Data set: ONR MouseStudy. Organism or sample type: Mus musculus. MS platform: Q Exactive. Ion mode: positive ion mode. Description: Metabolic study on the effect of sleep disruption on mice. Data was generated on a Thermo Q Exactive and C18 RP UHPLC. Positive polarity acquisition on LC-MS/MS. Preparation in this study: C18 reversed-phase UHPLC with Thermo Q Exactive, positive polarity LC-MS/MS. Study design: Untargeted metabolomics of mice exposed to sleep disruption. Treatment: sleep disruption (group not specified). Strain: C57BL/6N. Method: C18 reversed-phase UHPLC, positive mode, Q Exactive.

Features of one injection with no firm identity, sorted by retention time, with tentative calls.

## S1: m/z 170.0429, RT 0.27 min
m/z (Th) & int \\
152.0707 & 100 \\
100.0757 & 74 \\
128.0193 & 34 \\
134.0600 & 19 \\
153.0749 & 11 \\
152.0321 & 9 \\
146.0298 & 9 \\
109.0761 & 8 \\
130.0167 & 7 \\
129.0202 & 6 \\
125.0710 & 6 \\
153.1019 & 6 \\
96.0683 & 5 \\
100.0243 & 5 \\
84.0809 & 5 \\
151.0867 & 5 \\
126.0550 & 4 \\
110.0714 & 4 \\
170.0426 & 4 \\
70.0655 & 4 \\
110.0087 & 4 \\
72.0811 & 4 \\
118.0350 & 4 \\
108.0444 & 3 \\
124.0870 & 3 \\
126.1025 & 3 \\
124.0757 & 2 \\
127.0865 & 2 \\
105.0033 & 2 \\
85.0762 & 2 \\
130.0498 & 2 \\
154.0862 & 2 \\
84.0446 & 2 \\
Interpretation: Ion formula C5H9NNaO4+; adduct and structure open. Much of the strong signal is not assigned to this ion.

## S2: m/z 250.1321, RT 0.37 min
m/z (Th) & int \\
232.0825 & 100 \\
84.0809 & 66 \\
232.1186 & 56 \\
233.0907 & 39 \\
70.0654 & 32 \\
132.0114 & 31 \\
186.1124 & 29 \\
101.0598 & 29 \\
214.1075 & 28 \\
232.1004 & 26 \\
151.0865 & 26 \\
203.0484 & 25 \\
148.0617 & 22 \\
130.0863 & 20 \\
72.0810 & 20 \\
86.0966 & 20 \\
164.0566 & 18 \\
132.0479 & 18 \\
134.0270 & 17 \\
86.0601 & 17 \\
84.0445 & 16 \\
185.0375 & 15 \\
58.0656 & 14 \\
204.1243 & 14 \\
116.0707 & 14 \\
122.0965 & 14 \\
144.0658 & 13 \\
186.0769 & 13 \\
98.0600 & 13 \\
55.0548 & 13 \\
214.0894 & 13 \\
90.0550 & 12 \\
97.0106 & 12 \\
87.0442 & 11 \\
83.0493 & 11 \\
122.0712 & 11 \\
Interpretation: Fragments with one fitting formula: 122.0965 C8H12N+, 116.0707 C5H10NO2+, 90.0550 C3H8NO2+, 87.0442 C4H7O2+, 86.0966 C5H12N+, 86.0601 C4H8NO+, 84.0809 C5H10N+, 84.0445 C4H6NO+, 72.0810 C4H10N+, 70.0654 C4H8N+, 58.0656 C3H8N+, 55.0548 C4H7+. Commonly read as 86.0966 (leucine or isoleucine immonium), 84.0809 (lysine or pipecolate immonium), 84.0445 (glutamate or glutamine fragment), though other structures fit.

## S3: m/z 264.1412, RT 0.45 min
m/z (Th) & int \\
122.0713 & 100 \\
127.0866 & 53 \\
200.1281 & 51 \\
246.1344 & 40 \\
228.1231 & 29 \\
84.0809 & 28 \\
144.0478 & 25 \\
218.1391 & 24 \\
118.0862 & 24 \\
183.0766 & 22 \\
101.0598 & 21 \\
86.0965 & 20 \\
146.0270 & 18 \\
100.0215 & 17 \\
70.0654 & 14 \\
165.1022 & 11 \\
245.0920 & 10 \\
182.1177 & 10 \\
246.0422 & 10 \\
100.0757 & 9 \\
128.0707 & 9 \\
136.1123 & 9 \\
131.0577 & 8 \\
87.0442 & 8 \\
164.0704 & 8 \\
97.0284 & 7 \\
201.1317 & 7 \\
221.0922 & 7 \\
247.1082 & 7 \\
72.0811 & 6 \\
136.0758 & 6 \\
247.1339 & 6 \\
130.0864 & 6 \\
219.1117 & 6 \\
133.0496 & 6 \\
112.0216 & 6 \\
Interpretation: Fragments with one fitting formula: 136.1123 C9H14N+, 86.0965 C5H12N+, 84.0809 C5H10N+, 72.0811 C4H10N+, 70.0654 C4H8N+. Commonly read as 86.0965 (leucine or isoleucine immonium), 84.0809 (lysine or pipecolate immonium), though other structures fit.

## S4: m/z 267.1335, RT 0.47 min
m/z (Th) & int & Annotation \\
267.1340 & 100 & precursor \\
136.0618 & 49 &  \\
152.0568 & 37 &  \\
84.0809 & 26 & C5H10N+ \\
87.0441 & 24 & C4H7O2+ \\
120.0808 & 18 & C8H10N+ \\
70.0654 & 18 & C4H8N+ \\
150.0550 & 16 & C8H8NO2+ \\
181.0972 & 13 & C9H13N2O2+ \\
101.0598 & 12 & C5H9O2+ \\
72.0811 & 12 & C4H10N+ \\
167.0814 & 11 & C8H11N2O2+ \\
163.0865 & 10 & C9H11N2O+ \\
122.0713 & 9 &  \\
114.0663 & 9 &  \\
249.1223 & 9 & C13H17N2O3+ \\
55.0548 & 9 & C4H7+ \\
86.0965 & 8 & C5H12N+ \\
130.0862 & 7 & C6H12NO2+ \\
81.0337 & 7 & C5H5O+ \\
137.0455 & 7 &  \\
250.1088 & 6 & C13H16NO4+ \\
110.0712 & 6 &  \\
149.0710 & 6 & C8H9N2O+ \\
116.0705 & 6 & C5H10NO2+ \\
151.0866 & 5 & C8H11N2O+ \\
135.0916 & 5 & C8H11N2+ \\
197.0556 & 5 & C8H9N2O4+ \\
83.0492 & 5 & C5H7O+ \\
84.0446 & 4 & C4H6NO+ \\
122.0600 & 4 & C7H8NO+ \\
208.0965 & 4 & C11H14NO3+ \\
139.0864 & 4 & C7H11N2O+ \\
154.0977 & 4 &  \\
124.0395 & 4 & C6H6NO2+ \\
249.0870 & 4 &  \\
Interpretation: Ion formula probably C13H19N2O4+.

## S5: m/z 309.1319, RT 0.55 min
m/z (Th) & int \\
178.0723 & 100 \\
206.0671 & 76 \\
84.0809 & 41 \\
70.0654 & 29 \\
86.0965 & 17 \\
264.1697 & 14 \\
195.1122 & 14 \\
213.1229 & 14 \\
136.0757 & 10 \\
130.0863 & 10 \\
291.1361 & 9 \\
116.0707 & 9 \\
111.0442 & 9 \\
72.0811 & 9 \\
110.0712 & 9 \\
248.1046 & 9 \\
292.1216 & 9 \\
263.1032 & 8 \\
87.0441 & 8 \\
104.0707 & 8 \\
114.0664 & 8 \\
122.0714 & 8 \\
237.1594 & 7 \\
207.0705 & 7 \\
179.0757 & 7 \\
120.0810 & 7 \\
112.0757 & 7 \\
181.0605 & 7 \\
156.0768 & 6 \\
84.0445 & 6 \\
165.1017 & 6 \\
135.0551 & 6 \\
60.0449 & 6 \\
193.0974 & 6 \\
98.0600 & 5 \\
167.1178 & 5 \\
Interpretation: Fragments with one fitting formula: 120.0810 C8H10N+, 116.0707 C5H10NO2+, 104.0707 C4H10NO2+, 87.0441 C4H7O2+, 86.0965 C5H12N+, 84.0809 C5H10N+, 84.0445 C4H6NO+, 72.0811 C4H10N+, 70.0654 C4H8N+, 60.0449 C2H6NO+. Commonly read as 86.0965 (leucine or isoleucine immonium), 84.0809 (lysine or pipecolate immonium), 70.0654 (proline immonium), though other structures fit.

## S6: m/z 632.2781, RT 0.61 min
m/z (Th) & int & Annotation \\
120.0655 & 100 & C4H10NO3+ \\
155.0703 & 28 & C8H11O3+ \\
111.0440 & 26 & C6H7O2+ \\
282.1177 & 23 & C10H20NO8+ \\
127.0754 & 20 & C7H11O2+ \\
74.0603 & 19 & C3H8NO+ \\
109.0284 & 18 & C6H5O2+ \\
162.0763 & 17 & C6H12NO4+ \\
81.0337 & 16 & C5H5O+ \\
212.0917 & 16 & C10H14NO4+ \\
102.0550 & 16 & C4H8NO2+ \\
95.0492 & 13 & C6H7O+ \\
129.0547 & 13 & C6H9O3+ \\
99.0441 & 13 & C5H7O2+ \\
132.0656 & 10 & C5H10NO3+ \\
144.0657 & 10 & C6H10NO3+ \\
119.0704 & 9 & C5H11O3+ \\
141.0548 & 8 & C7H9O3+ \\
83.0493 & 8 & C5H7O+ \\
85.0285 & 8 & C4H5O2+ \\
230.1019 & 7 & C10H16NO5+ \\
71.0493 & 6 & C4H7O+ \\
168.0654 & 5 & C8H10NO3+ \\
186.0756 & 5 & C8H12NO4+ \\
116.0709 & 5 & C5H10NO2+ \\
56.0499 & 5 & C3H6N+ \\
113.0597 & 5 & C6H9O2+ \\
69.0339 & 4 & C4H5O+ \\
98.0600 & 4 & C5H8NO+ \\
121.0689 & 4 &  \\
283.1197 & 4 &  \\
452.2126 & 4 &  \\
170.0812 & 3 &  \\
122.0599 & 3 &  \\
86.0602 & 3 &  \\
324.1294 & 3 &  \\
Interpretation: C25H46NO17+; most likely C25H45NO17 as [M+H]+. No structure assigned.

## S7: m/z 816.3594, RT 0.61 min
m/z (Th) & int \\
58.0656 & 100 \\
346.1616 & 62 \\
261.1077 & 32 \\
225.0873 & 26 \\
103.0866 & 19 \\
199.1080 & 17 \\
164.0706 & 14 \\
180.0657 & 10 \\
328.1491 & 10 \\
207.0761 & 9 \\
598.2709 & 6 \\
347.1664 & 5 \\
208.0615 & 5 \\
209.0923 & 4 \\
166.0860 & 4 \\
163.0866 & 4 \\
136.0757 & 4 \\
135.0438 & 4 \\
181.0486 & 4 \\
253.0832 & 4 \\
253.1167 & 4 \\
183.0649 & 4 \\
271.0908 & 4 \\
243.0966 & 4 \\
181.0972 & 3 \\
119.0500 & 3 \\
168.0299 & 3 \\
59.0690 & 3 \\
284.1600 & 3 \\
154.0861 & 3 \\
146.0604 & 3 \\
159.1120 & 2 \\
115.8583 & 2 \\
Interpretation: Fragments with one fitting formula: 103.0866 C4H11N2O+, 58.0656 C3H8N+.

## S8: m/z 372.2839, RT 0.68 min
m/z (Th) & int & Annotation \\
372.2856 & 100 & precursor \\
284.1853 & 68 & C15H26NO4+ \\
72.0811 & 61 & C4H10N+ \\
355.2591 & 48 & C19H35N2O4+ \\
266.1745 & 37 &  \\
84.0809 & 35 & C5H10N+ \\
70.0655 & 31 & C4H8N+ \\
227.1029 & 28 &  \\
116.0706 & 27 & C5H10NO2+ \\
301.2115 & 18 & C15H29N2O4+ \\
114.0664 & 14 & C4H8N3O+ \\
192.0660 & 14 & C10H10NO3+ \\
285.1884 & 11 &  \\
128.0709 & 10 & C6H10NO2+ \\
128.1069 & 10 & C7H14NO+ \\
110.0715 & 9 & C5H8N3+ \\
130.0866 & 9 & C6H12NO2+ \\
86.0964 & 9 & C5H12N+ \\
97.0284 & 8 & C5H5O2+ \\
84.0443 & 8 & C4H6NO+ \\
356.2623 & 8 &  \\
267.1779 & 8 &  \\
335.1239 & 6 &  \\
211.1077 & 5 &  \\
222.1848 & 5 & C14H24NO+ \\
228.1053 & 5 &  \\
248.1642 & 5 &  \\
199.1078 & 5 & C9H15N2O3+ \\
283.1708 & 5 &  \\
81.0336 & 5 & C5H5O+ \\
112.1119 & 5 & C7H14N+ \\
209.0921 & 3 &  \\
355.1942 & 3 &  \\
147.1125 & 3 & C6H15N2O2+ \\
173.0925 & 3 & C7H13N2O3+ \\
152.0700 & 3 & C8H10NO2+ \\
Interpretation: Ion formula probably C19H38N3O4+.

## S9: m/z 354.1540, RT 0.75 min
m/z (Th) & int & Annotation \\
147.0587 & 100 &  \\
224.0888 & 61 &  \\
84.0809 & 27 & C5H10N+ \\
170.0810 & 16 & C8H12NO3+ \\
70.0655 & 16 & C4H8N+ \\
182.0811 & 15 & C9H12NO3+ \\
336.1409 & 14 &  \\
116.0707 & 14 & C5H10NO2+ \\
207.0620 & 13 &  \\
130.0862 & 12 & C6H12NO2+ \\
354.1584 & 11 & precursor \\
164.0705 & 11 & C9H10NO2+ \\
225.1235 & 11 &  \\
122.0708 & 9 &  \\
150.0552 & 9 & C8H8NO2+ \\
130.0324 & 9 &  \\
86.0968 & 9 & C5H12N+ \\
309.1809 & 8 &  \\
152.0707 & 8 & C8H10NO2+ \\
148.0618 & 6 &  \\
173.0920 & 6 &  \\
122.0602 & 6 & C7H8NO+ \\
337.1442 & 6 &  \\
110.0714 & 6 &  \\
101.0597 & 5 & C5H9O2+ \\
225.0909 & 5 &  \\
291.1694 & 5 &  \\
118.0319 & 4 &  \\
107.9935 & 4 & CH2NO5+ \\
126.0547 & 4 & C6H8NO2+ \\
72.0810 & 4 & C4H10N+ \\
114.0662 & 4 &  \\
136.0760 & 4 &  \\
127.0388 & 4 &  \\
195.0761 & 2 &  \\
259.1099 & 2 &  \\
Interpretation: C17H24NO7+; most likely C17H23NO7 as [M+H]+. No structure assigned. A better scan would help confirm this.

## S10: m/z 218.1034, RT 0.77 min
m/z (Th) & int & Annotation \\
130.0498 & 100 & C5H8NO3+ \\
148.0603 & 58 & C5H10NO4+ \\
84.0445 & 34 & C4H6NO+ \\
102.0549 & 28 & C4H8NO2+ \\
71.0494 & 15 & C4H7O+ \\
60.0448 & 13 & C2H6NO+ \\
132.1019 & 11 & C6H14NO2+ \\
86.0965 & 9 & C5H12N+ \\
173.1283 & 8 &  \\
131.0533 & 7 &  \\
127.0389 & 6 & C6H7O3+ \\
154.0859 & 5 & C8H12NO2+ \\
119.0604 & 5 &  \\
84.0809 & 5 & C5H10N+ \\
189.0691 & 5 &  \\
70.0654 & 4 & C4H8N+ \\
194.9434 & 4 &  \\
149.0638 & 4 &  \\
200.0911 & 3 &  \\
182.0810 & 3 &  \\
174.1024 & 3 &  \\
72.0810 & 2 &  \\
199.0536 & 2 &  \\
172.0971 & 2 &  \\
114.0375 & 2 &  \\
Interpretation: [M+H]+ of C9H15NO5; best candidate, uncertain: 2-(butanoylamino)pentanedioic acid, CCCC(=O)NC(CCC(=O)O)C(=O)O. Likely class: Carboxylic acids and derivatives.
Structure candidates for C9H15NO5 [M+H]+, most likely first: 2-(butanoylamino)pentanedioic acid, CCCC(=O)NC(CCC(=O)O)C(=O)O (0.66); none of these (0.34)

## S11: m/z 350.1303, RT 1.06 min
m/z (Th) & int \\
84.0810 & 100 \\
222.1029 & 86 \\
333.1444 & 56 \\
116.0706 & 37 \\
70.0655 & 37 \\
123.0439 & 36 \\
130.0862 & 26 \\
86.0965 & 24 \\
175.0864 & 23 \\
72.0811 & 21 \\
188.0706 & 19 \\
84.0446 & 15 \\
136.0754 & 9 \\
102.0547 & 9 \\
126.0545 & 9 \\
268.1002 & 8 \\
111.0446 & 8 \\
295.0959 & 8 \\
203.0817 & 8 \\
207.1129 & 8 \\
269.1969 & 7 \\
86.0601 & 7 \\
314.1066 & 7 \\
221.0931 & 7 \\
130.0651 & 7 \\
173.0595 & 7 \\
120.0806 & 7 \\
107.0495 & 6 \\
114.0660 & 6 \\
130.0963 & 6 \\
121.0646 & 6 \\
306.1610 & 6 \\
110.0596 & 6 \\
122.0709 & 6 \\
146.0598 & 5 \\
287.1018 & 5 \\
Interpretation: Fragments with one fitting formula: 130.0651 C9H8N+, 120.0806 C8H10N+, 116.0706 C5H10NO2+, 111.0446 C6H7O2+, 107.0495 C7H7O+, 102.0547 C4H8NO2+, 86.0965 C5H12N+, 86.0601 C4H8NO+, 84.0810 C5H10N+, 84.0446 C4H6NO+, 72.0811 C4H10N+, 70.0655 C4H8N+. Commonly read as 86.0965 (leucine or isoleucine immonium), 84.0810 (lysine or pipecolate immonium), 70.0655 (proline immonium), though other structures fit.

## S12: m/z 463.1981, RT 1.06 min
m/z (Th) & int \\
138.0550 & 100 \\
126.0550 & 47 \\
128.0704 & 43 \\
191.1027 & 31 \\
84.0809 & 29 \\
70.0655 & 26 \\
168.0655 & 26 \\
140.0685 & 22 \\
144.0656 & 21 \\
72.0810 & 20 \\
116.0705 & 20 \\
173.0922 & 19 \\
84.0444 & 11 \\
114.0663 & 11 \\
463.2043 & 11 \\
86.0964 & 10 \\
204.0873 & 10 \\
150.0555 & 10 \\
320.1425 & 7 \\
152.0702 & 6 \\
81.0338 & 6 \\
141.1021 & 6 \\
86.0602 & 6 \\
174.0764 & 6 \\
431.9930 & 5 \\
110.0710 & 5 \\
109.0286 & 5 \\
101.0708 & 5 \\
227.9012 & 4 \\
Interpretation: Fragments with one fitting formula: 144.0656 C6H10NO3+, 116.0705 C5H10NO2+, 86.0964 C5H12N+, 86.0602 C4H8NO+, 84.0809 C5H10N+, 84.0444 C4H6NO+, 81.0338 C5H5O+, 72.0810 C4H10N+, 70.0655 C4H8N+. Commonly read as 84.0809 (lysine or pipecolate immonium), 70.0655 (proline immonium), though other structures fit.

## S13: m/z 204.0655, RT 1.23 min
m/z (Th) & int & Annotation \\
176.0706 & 100 & C10H10NO2+ \\
204.0656 & 71 & precursor \\
86.0965 & 36 &  \\
132.1020 & 35 &  \\
177.0746 & 11 &  \\
84.0808 & 9 &  \\
138.0549 & 7 & C7H8NO2+ \\
168.1020 & 7 &  \\
60.0448 & 6 &  \\
157.1338 & 6 &  \\
188.0705 & 6 &  \\
126.0549 & 6 &  \\
158.0602 & 5 & C10H8NO+ \\
146.0602 & 5 & C9H8NO+ \\
84.0445 & 4 &  \\
147.0441 & 4 &  \\
128.9511 & 4 &  \\
96.0442 & 4 &  \\
163.0276 & 2 &  \\
Interpretation: C11H10NO3+; most likely C11H9NO3 as [M+H]+. No structure assigned.

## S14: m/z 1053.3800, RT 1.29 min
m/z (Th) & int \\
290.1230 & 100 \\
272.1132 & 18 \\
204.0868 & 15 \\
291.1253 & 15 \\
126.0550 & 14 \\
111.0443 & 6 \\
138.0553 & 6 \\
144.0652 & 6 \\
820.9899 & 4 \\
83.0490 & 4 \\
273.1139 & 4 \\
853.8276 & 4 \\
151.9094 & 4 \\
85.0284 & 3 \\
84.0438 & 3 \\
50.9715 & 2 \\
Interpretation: Fragments with one fitting formula: 144.0652 C6H10NO3+, 138.0553 C7H8NO2+.

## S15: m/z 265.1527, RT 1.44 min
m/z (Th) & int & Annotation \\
265.1546 & 100 & precursor \\
122.0712 & 55 &  \\
130.0864 & 26 & C6H12NO2+ \\
84.0810 & 24 & C5H10N+ \\
165.1023 & 24 & C9H13N2O+ \\
70.0655 & 15 & C4H8N+ \\
248.1273 & 12 & C14H18NO3+ \\
144.0482 & 11 &  \\
86.0966 & 11 & C5H12N+ \\
101.0598 & 10 & C5H9O2+ \\
148.0752 & 8 & C9H10NO+ \\
162.0917 & 8 & C10H12NO+ \\
55.0547 & 8 & C4H7+ \\
112.0755 & 7 & C6H10NO+ \\
128.0703 & 7 & C6H10NO2+ \\
116.0703 & 7 & C5H10NO2+ \\
136.0617 & 7 &  \\
209.0961 & 6 &  \\
121.0281 & 5 & C7H5O2+ \\
86.0600 & 5 & C4H8NO+ \\
247.1428 & 5 & C14H19N2O2+ \\
114.0662 & 5 &  \\
69.0701 & 5 & C5H9+ \\
123.0916 & 4 & C7H11N2+ \\
220.1330 & 4 & C13H18NO2+ \\
246.0763 & 4 &  \\
164.0712 & 3 & C9H10NO2+ \\
207.1129 & 3 & C11H15N2O2+ \\
120.0803 & 3 & C8H10N+ \\
81.0449 & 3 & C4H5N2+ \\
84.0443 & 2 & C4H6NO+ \\
129.1023 & 2 & C6H13N2O+ \\
219.1119 & 2 & C12H15N2O2+ \\
126.0910 & 2 & C7H12NO+ \\
72.0810 & 2 & C4H10N+ \\
123.0743 & 2 &  \\
Interpretation: C14H21N2O3+; most likely C14H20N2O3 as [M+H]+. No structure assigned.

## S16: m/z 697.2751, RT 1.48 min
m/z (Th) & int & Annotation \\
176.0916 & 100 & C7H14NO4+ \\
138.0549 & 63 & C7H8NO2+ \\
126.0549 & 56 & C6H8NO2+ \\
144.0653 & 38 & C6H10NO3+ \\
211.0708 & 35 & C9H11N2O4+ \\
186.0758 & 30 & C8H12NO4+ \\
204.0865 & 14 & C8H14NO5+ \\
84.0443 & 14 & C4H6NO+ \\
140.0704 & 13 & C7H10NO2+ \\
70.0654 & 12 & C4H8N+ \\
168.0657 & 11 & C8H10NO3+ \\
158.0814 & 11 & C7H12NO3+ \\
86.0602 & 11 & C4H8NO+ \\
85.0288 & 9 & C4H5O2+ \\
241.0835 & 9 &  \\
246.0967 & 8 & C10H16NO6+ \\
563.8213 & 8 &  \\
451.9581 & 8 &  \\
98.0597 & 7 & C5H8NO+ \\
96.0443 & 7 & C5H6NO+ \\
530.7294 & 7 &  \\
84.0805 & 6 & C5H10N+ \\
74.0605 & 5 & C3H8NO+ \\
80.0499 & 5 & C5H6N+ \\
Interpretation: Ion formula probably C27H45N4O17+.
Structure candidates for C27H44N4O17 [M+H]+, most likely first: (NAG)(NAM)-Ae, CC(=O)NC1C(OC2C(CO)OC(O)C(NC(C)=O)C2OC(C)C(=O)NC(C)C(=O)NC(CCC(=O)O)C(=O)O)OC(CO)C(O)C1O (0.22); none of these (0.78)
